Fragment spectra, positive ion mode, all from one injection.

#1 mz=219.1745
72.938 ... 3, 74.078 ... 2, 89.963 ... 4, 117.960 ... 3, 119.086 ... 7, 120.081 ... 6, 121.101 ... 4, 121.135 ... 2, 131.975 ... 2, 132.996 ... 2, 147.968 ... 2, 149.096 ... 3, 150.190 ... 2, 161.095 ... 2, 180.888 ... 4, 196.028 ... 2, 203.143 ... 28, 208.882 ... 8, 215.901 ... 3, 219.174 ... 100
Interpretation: Formula candidates: C15H23O+ (score 0.10, explains 21%). Low-mass fragments fit 119.086 C9H11+. RT = 520 s

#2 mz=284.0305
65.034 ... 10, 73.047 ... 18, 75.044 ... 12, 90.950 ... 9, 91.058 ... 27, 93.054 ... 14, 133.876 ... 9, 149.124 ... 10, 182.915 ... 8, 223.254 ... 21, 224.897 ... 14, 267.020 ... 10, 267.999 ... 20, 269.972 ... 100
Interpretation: Likely inorganic or metal-containing ion. A better scan would help confirm this. (p = 0.73). RT = 520 s

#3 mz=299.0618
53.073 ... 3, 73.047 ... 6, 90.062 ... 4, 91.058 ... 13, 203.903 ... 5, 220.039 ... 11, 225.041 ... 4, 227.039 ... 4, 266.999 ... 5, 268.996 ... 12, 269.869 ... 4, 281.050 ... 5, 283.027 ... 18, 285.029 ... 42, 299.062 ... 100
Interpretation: Likely metal adduct ion. (p = 0.52). RT = 521 s

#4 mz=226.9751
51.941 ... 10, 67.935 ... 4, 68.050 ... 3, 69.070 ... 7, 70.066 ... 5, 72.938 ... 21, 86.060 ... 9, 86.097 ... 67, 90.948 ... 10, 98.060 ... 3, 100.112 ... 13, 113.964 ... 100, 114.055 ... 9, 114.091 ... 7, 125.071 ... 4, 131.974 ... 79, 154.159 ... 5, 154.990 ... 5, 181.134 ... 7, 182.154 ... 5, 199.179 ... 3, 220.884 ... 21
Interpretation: Unassigned. RT = 522 s

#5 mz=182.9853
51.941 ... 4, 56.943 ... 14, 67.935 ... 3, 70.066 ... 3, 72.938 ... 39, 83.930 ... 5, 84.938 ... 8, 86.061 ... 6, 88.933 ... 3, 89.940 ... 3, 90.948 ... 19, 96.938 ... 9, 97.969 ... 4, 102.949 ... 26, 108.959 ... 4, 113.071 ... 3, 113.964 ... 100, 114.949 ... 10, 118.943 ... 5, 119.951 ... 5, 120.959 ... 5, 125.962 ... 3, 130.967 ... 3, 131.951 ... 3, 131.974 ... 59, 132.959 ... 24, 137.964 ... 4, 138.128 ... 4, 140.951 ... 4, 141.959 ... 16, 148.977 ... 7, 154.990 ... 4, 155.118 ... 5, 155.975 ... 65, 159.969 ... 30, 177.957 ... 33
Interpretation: Likely inorganic or metal-containing ion. (p = 0.80). RT = 522 s

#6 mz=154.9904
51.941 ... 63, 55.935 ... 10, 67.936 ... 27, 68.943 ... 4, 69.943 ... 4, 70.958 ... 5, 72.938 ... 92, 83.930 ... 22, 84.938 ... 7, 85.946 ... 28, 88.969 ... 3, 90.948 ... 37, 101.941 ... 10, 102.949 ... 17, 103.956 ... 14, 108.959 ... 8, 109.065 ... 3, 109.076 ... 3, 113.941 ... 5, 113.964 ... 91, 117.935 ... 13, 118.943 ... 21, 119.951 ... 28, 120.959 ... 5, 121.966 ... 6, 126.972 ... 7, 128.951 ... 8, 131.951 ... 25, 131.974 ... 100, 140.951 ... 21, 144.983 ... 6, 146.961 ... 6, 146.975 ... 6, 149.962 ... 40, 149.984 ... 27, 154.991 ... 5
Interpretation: Likely inorganic or metal-containing ion. (p = 0.80). RT = 522 s

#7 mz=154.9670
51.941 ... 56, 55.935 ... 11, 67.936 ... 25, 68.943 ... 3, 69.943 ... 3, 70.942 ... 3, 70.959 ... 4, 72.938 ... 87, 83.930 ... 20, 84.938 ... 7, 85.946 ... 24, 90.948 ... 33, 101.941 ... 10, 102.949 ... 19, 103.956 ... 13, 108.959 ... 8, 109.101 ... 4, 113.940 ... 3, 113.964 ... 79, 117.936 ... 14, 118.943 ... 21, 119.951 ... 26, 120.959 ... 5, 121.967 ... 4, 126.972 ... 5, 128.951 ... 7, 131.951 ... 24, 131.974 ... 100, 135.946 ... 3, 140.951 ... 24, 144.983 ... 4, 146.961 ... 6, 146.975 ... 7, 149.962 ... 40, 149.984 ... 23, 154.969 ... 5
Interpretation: Likely inorganic or metal-containing ion. (p = 0.80). RT = 523 s

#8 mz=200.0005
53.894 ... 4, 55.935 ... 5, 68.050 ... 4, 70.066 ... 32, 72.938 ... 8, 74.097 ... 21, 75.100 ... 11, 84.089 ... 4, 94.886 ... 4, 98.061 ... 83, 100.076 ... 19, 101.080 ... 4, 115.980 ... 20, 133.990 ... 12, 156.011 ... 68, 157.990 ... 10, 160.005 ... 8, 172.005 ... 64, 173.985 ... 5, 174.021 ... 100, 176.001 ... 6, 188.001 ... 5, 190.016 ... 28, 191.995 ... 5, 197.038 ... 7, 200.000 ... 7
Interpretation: Probably not a sample metabolite as such: iron adduct ion, FeC6H10NO3+. (p = 0.94). RT = 523 s

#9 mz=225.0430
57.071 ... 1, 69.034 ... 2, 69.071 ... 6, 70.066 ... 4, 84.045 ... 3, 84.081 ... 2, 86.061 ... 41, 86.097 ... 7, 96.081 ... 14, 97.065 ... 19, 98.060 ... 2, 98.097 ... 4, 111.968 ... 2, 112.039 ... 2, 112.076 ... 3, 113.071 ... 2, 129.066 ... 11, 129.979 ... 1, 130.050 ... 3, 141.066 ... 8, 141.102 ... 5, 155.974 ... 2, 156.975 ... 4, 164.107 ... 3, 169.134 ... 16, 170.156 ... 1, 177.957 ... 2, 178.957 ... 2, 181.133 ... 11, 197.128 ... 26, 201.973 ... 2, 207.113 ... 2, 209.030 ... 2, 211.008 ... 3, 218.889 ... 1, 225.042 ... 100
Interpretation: Low-mass fragments fit 113.071 C5H9N2O+, 112.039 C5H6NO2+, 97.065 C6H9O+, 86.061 C4H8NO+, 84.045 C4H6NO+, 70.066 C4H8N+. RT = 523 s

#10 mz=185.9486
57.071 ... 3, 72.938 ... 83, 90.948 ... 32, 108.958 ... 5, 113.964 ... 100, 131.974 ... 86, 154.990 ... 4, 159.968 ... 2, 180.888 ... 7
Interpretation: Likely inorganic or metal-containing ion. (p = 0.80). RT = 523 s

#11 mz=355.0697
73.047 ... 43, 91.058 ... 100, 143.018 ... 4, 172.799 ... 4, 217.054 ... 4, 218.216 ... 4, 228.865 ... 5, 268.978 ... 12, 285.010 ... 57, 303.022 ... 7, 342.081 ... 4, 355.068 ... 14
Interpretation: Likely siloxane background ion. (p = 0.95). RT = 524 s

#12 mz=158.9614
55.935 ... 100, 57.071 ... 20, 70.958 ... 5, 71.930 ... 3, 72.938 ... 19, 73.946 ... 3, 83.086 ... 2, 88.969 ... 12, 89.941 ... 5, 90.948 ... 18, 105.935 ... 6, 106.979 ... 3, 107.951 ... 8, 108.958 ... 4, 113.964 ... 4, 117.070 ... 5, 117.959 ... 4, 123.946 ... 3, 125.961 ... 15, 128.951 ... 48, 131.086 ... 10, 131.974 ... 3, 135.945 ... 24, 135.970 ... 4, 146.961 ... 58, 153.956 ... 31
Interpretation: Likely inorganic or metal-containing ion. (p = 0.80). RT = 525 s

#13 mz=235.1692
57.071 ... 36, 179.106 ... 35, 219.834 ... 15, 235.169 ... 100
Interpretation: Tentatively 3,5-Ditert-butyl-4-hydroxybenzaldehyde, CC(C)(C)c1cc(C=O)cc(C(C)(C)C)c1O or a related isomer (C15H22O2, [M+H]+). (p = 0.52). RT = 525 s.
Fragment ions: 235.169 C15H23O2+ (precursor); 179.106 C11H15O2+ (C4H8 lost); 57.071 C4H9+
Structure candidates for C15H22O2 [M+H]+, most likely first: 3,5-Ditert-butyl-4-hydroxybenzaldehyde, CC(C)(C)c1cc(C=O)cc(C(C)(C)C)c1O (0.48); 3,5-Di-tert-butylsalicylaldehyde, CC(C)(C)c1cc(C=O)c(O)c(C(C)(C)C)c1 (0.17); other (0.35)

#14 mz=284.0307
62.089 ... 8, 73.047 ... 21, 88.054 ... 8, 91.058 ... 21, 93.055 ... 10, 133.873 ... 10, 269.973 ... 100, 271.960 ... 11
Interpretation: Likely inorganic or metal-containing ion. A better scan would help confirm this. (p = 0.64). RT = 526 s

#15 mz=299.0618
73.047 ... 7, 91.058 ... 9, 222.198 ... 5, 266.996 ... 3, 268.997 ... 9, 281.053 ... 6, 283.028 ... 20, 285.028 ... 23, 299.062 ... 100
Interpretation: Likely metal adduct ion. (p = 0.52). RT = 526 s

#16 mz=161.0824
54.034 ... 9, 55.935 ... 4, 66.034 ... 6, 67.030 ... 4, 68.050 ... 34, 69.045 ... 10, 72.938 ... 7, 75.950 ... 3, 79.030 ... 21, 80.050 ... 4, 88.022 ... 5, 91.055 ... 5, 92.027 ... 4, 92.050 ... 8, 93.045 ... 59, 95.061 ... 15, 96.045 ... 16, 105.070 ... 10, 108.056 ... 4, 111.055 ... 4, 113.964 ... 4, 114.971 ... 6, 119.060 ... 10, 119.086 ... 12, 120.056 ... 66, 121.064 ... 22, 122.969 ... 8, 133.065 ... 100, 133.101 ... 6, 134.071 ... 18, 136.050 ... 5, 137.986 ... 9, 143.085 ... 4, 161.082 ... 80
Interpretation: The ion is C8H9N4+. (p = 1.00). RT = 527 s.
Fragment ions: 161.082 C8H9N4+ (precursor); 121.064 C6H7N3+•; 120.056 C6H6N3+ (C2H3N lost); 119.060 C7H7N2+ (CH2N2 lost); 95.061 C5H7N2+ (C3H2N2 lost); 93.045 C5H5N2+ (C3H4N2 lost); 92.050 C6H6N+ (C2H3N3 lost); 79.030 C4H3N2+ (C4H6N2 lost); 69.045 C3H5N2+ (C5H4N2 lost); 68.050 C4H6N+ (C4H3N3 lost); 66.034 C4H4N+ (C4H5N3 lost); 54.034 C3H4N+

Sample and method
Species: Bacillus subtilis
Run details: treatment: asulam
Dataset: ChemProp2-Xenobiotic Metabolism
